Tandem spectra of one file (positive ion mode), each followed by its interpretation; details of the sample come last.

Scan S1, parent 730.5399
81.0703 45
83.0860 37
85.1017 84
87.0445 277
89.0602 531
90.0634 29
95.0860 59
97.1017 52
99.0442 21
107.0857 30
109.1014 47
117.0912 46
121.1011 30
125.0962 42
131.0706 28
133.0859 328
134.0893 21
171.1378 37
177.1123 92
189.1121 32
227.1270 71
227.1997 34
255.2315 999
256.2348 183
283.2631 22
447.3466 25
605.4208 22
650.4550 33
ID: Low-mass fragments fit 133.0859 C6H13O3+, 97.1017 C7H13+, 95.0860 C7H11+, 89.0602 C4H9O2+, 87.0445 C4H7O2+, 85.1017 C6H13+. Tentative formulas, best first: C40H77NO8P+ 0.13. Eluted at 5.6 min.

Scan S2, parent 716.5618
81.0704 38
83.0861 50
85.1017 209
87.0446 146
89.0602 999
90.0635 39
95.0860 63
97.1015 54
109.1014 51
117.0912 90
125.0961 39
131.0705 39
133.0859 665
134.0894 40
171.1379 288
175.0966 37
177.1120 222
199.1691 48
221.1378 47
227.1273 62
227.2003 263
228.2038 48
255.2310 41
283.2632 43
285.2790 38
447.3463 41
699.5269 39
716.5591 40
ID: Low-mass fragments fit 133.0859 C6H13O3+, 117.0912 C6H13O2+, 109.1014 C8H13+, 97.1015 C7H13+, 95.0860 C7H11+, 89.0602 C4H9O2+, 87.0446 C4H7O2+, 85.1017 C6H13+, 83.0861 C6H11+. Eluted at 5.7 min.

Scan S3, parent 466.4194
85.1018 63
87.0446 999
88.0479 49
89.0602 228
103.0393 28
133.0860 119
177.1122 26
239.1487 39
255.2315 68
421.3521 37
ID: Low-mass fragments fit 133.0860 C6H13O3+, 89.0602 C4H9O2+, 87.0446 C4H7O2+, 85.1018 C6H13+. Eluted at 5.7 min.

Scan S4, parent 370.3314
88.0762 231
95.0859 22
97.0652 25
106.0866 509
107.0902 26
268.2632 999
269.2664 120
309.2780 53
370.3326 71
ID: Likely the lipid FA 18:1 amide of diethanolamine (C22H43NO3, [M+H]+). Estimated probability 0.90. Eluted at 5.7 min.
Annotated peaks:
370.3326: C22H44NO3+ (precursor)
309.2780: C20H37O2+ (C2H7NO lost)
268.2632: C17H34NO+ (C5H10O2 lost)
106.0866: C4H12NO2+
88.0762: C4H10NO+

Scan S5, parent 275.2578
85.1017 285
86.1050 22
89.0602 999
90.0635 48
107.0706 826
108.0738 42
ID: [M+H]+ of C16H34O3; probably 2-(2-dodecoxyethoxy)ethanol, CCCCCCCCCCCCOCCOCCO or a near isomer. Likely class: Organooxygen compounds. Estimated probability 0.76. Eluted at 5.6 min.
Annotated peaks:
107.0706: C4H11O3+ (C12H24 lost)
85.1017: C6H13+ (C10H22O3 lost)
Ranked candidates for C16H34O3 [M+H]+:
2-(2-dodecoxyethoxy)ethanol, CCCCCCCCCCCCOCCOCCO 0.76
something else 0.24

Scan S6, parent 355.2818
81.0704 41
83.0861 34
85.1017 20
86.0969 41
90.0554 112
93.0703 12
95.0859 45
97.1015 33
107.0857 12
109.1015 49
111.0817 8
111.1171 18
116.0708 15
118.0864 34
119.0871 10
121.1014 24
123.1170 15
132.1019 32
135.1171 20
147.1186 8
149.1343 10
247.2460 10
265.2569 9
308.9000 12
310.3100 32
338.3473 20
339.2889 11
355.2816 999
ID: Low-mass fragments fit 135.1171 C10H15+, 132.1019 C6H14NO2+, 123.1170 C9H15+, 121.1014 C9H13+, 118.0864 C5H12NO2+, 116.0708 C5H10NO2+, 111.1171 C8H15+, 109.1015 C8H13+, 107.0857 C8H11+, 97.1015 C7H13+, 95.0859 C7H11+, 93.0703 C7H9+, 90.0554 C3H8NO2+, 86.0969 C5H12N+, 85.1017 C6H13+, 83.0861 C6H11+, 81.0704 C6H9+. Eluted at 5.7 min.

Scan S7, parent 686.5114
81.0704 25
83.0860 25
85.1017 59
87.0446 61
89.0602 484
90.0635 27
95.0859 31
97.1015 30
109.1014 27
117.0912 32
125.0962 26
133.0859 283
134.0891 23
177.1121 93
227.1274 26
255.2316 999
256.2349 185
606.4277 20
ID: Low-mass fragments fit 133.0859 C6H13O3+, 89.0602 C4H9O2+, 87.0446 C4H7O2+, 85.1017 C6H13+. Eluted at 5.6 min.

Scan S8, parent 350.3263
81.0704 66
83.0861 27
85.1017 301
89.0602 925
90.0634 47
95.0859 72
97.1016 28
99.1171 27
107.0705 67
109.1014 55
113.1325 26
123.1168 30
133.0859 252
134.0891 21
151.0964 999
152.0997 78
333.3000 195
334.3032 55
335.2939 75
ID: [M+NH4]+ of C19H40O4; a weak lead is 2-[2-(2-tridecoxyethoxy)ethoxy]ethanol, CCCCCCCCCCCCCOCCOCCOCCO or something close to it. Likely class: Organooxygen compounds. Estimated probability 0.55. Eluted at 5.6 min.
Annotated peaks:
333.3000: C19H41O4+ (NH3 lost)
151.0964: C6H15O4+ (C13H29N lost)
109.1014: C8H13+
107.0705: C4H11O3+
95.0859: C7H11+
85.1017: C6H13+
81.0704: C6H9+
Ranked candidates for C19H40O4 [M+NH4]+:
2-[2-(2-tridecoxyethoxy)ethoxy]ethanol, CCCCCCCCCCCCCOCCOCCOCCO 0.55
2-[2-[2-(11-methyldodecoxy)ethoxy]ethoxy]ethanol, CC(C)CCCCCCCCCCOCCOCCOCCO 0.07
something else 0.38

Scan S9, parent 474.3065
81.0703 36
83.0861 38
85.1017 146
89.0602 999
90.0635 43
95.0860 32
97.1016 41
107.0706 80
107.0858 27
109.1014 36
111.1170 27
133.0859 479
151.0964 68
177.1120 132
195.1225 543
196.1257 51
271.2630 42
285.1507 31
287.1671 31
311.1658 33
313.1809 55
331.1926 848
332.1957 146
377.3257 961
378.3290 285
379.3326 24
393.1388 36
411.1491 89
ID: [M+NH4]+ of C21H44O8S; a weak lead is CCCCCCCCCCCCCOCCOCCOCCOCCOS(=O)(=O)O or something close to it. Estimated probability 0.59. Eluted at 5.6 min.
Annotated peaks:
377.3257: C21H45O5+ (H3NO3S lost)
271.2630: C17H35O2+
195.1225: C8H19O5+
177.1120: C8H17O4+
151.0964: C6H15O4+
133.0859: C6H13O3+
107.0706: C4H11O3+
97.1016: C7H13+
89.0602: C4H9O2+
85.1017: C6H13+
Ranked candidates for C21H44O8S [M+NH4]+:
CCCCCCCCCCCCCOCCOCCOCCOCCOS(=O)(=O)O 0.59
something else 0.41

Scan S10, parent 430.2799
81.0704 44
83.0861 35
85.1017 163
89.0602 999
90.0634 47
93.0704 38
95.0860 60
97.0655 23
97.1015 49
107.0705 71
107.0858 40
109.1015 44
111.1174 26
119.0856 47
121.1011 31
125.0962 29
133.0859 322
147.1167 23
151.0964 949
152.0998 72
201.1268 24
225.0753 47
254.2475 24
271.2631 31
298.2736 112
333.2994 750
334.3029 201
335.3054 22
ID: Low-mass fragments fit 133.0859 C6H13O3+, 107.0705 C4H11O3+, 95.0860 C7H11+, 89.0602 C4H9O2+, 85.1017 C6H13+. Eluted at 5.6 min.

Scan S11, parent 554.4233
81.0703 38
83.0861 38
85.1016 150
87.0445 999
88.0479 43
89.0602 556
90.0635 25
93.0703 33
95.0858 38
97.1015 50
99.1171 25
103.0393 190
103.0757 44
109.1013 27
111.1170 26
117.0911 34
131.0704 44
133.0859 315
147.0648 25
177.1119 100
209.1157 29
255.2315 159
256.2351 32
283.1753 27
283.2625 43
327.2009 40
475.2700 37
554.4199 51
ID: Best ion formula, uncertain: C28H60NO9+. Estimated probability 0.59. Eluted at 5.7 min.
Annotated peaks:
327.2009: C14H31O8+
283.2625: C18H35O2+
255.2315: C16H31O2+
177.1119: C8H17O4+
133.0859: C6H13O3+
131.0704: C6H11O3+
103.0757: C5H11O2+
103.0393: C4H7O3+
97.1015: C7H13+
89.0602: C4H9O2+
87.0445: C4H7O2+
85.1016: C6H13+

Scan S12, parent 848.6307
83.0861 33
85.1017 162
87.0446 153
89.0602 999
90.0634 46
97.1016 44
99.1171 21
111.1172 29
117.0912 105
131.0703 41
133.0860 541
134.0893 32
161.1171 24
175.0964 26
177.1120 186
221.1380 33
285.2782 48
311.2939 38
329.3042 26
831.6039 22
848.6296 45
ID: Likely formula C42H86O15 ([M+NH4]+, ion C42H90NO15+). Estimated probability 0.78. Eluted at 5.7 min.
Annotated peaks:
848.6296: C42H90NO15+ (precursor)
285.2782: C18H37O2+
177.1120: C8H17O4+
133.0860: C6H13O3+
131.0703: C6H11O3+
117.0912: C6H13O2+
97.1016: C7H13+
89.0602: C4H9O2+
87.0446: C4H7O2+
85.1017: C6H13+
Ranked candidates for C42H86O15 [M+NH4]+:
CCCCCCCCCCCCCCOCCOCCOCCOCCOCCOCCOCCOCCOCCOCCOCCOCCOCCOCCO 0.47
something else 0.53

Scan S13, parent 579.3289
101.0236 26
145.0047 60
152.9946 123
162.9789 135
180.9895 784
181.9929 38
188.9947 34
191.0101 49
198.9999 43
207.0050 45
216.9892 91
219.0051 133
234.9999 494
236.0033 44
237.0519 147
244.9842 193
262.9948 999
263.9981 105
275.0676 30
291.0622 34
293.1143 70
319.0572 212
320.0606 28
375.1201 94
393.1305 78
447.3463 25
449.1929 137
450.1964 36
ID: Best ion formula, uncertain: C28H52O10P+. Estimated probability 0.67. Eluted at 5.7 min.
Annotated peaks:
449.1929: C20H34O9P+ (C8H18O lost)
393.1305: C16H26O9P+ (C12H26O lost)
293.1143: C12H22O6P+
262.9948: C8H8O8P+
244.9842: C8H6O7P+
237.0519: C8H14O6P+
234.9999: C7H8O7P+
219.0051: C7H8O6P+
216.9892: C7H6O6P+
207.0050: C6H8O6P+
198.9999: C4H8O7P+
191.0101: C6H8O5P+
180.9895: C4H6O6P+
162.9789: C4H4O5P+
152.9946: C3H6O5P+
145.0047: C5H6O3P+

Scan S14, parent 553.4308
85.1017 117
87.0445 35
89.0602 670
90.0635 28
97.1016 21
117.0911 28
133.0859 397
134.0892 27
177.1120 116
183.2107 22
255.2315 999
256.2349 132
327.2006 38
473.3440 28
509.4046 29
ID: Likely formula C29H60O9 ([M+H]+, ion C29H61O9+). Estimated probability 0.86. Eluted at 5.6 min.
Annotated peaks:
255.2315: C16H31O2+
177.1120: C8H17O4+
133.0859: C6H13O3+
89.0602: C4H9O2+
85.1017: C6H13+
Ranked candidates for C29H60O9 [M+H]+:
CCCCCCCCCCCCCOCCOCCOCCOCCOCCOCCOCCOCCO 0.28
something else 0.72

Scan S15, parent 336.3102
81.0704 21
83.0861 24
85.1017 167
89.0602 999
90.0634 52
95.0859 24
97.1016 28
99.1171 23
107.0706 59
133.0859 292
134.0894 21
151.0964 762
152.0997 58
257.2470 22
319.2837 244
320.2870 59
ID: [M+NH4]+ of C18H38O4; probably Triethylene Glycol Monododecyl Ether, CCCCCCCCCCCCOCCOCCOCCO or a near isomer. Estimated probability 0.72. Eluted at 5.6 min.
Annotated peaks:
319.2837: C18H39O4+ (NH3 lost)
151.0964: C6H15O4+ (C12H27N lost)
107.0706: C4H11O3+
85.1017: C6H13+
Ranked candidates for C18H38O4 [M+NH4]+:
Triethylene Glycol Monododecyl Ether, CCCCCCCCCCCCOCCOCCOCCO 0.72
2-[2-[2-(10-methylundecoxy)ethoxy]ethoxy]ethanol, CC(C)CCCCCCCCCOCCOCCOCCO 0.06
2-[2-[2-(3-methylundecoxy)ethoxy]ethoxy]ethanol, CCCCCCCCC(C)CCOCCOCCOCCO 0.05
2-[2-[2-(9-methylundecoxy)ethoxy]ethoxy]ethanol, CCC(C)CCCCCCCCOCCOCCOCCO 0.04
2-[2-[2-(5-methylundecoxy)ethoxy]ethoxy]ethanol, CCCCCCC(C)CCCCOCCOCCOCCO 0.03
something else 0.10

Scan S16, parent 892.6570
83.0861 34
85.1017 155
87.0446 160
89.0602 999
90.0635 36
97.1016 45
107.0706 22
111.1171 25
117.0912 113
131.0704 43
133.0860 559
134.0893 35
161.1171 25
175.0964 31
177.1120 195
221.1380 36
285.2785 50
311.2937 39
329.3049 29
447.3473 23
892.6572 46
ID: [M+NH4]+ of C44H90O16; a weak lead is CCCCCCCCCCCCCCOCCOCCOCCOCCOCCOCCOCCOCCOCCOCCOCCOCCOCCOCCOCCO or something close to it. Estimated probability 0.52. Eluted at 5.7 min.
Annotated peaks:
892.6572: C44H94NO16+ (precursor)
285.2785: C18H37O2+
177.1120: C8H17O4+
133.0860: C6H13O3+
131.0704: C6H11O3+
117.0912: C6H13O2+
97.1016: C7H13+
89.0602: C4H9O2+
87.0446: C4H7O2+
85.1017: C6H13+
Ranked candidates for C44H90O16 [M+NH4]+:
CCCCCCCCCCCCCCOCCOCCOCCOCCOCCOCCOCCOCCOCCOCCOCCOCCOCCOCCOCCO 0.33
something else 0.67

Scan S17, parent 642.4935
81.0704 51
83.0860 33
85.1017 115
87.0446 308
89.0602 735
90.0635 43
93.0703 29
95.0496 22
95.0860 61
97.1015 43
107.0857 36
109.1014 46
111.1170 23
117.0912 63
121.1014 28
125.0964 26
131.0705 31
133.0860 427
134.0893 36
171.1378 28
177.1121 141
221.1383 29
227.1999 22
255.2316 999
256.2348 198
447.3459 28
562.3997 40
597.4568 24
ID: Tentative formulas, best first: C36H68NO8+ 0.75. Assuming C36H68NO8+: fragments: 255.2316 C16H31O2+, 117.0912 C6H13O2+, 109.1014 C8H13+, 97.1015 C7H13+, 95.0860 C7H11+, 87.0446 C4H7O2+, 85.1017 C6H13+, 81.0704 C6H9+. Eluted at 5.7 min.

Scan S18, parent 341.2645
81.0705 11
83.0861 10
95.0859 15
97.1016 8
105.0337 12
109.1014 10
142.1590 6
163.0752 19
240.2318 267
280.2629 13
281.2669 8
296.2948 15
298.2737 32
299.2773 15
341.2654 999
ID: Ion formula C18H38NaO4+; adduct and structure open. Another ion of the same compound would help confirm this. Eluted at 5.6 min.

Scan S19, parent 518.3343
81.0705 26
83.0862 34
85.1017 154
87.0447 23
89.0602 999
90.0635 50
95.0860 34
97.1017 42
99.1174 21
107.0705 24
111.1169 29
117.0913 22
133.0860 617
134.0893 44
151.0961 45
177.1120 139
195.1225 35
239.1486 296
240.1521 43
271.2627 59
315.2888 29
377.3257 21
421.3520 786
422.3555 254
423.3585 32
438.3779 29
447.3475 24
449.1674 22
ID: [M+NH4]+ of C23H48O9S; a weak lead is CCCCCCCCCCCCCOCCOCCOCCOCCOCCOS(=O)(=O)O or something close to it. Estimated probability 0.69. Eluted at 5.7 min.
Annotated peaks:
421.3520: C23H49O6+ (H3NO3S lost)
271.2627: C17H35O2+
239.1486: C10H23O6+
177.1120: C8H17O4+
151.0961: C6H15O4+
133.0860: C6H13O3+
97.1017: C7H13+
89.0602: C4H9O2+
85.1017: C6H13+
Ranked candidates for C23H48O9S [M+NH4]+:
CCCCCCCCCCCCCOCCOCCOCCOCCOCCOS(=O)(=O)O 0.69
something else 0.31

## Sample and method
Listed for the study as a whole: Homo sapiens, environmental samples
Acquired on: Orbitrap (Q-Exactive)
Study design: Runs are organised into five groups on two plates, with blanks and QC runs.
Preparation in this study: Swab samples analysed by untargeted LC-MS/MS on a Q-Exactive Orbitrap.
Run details: material: swab
Accession: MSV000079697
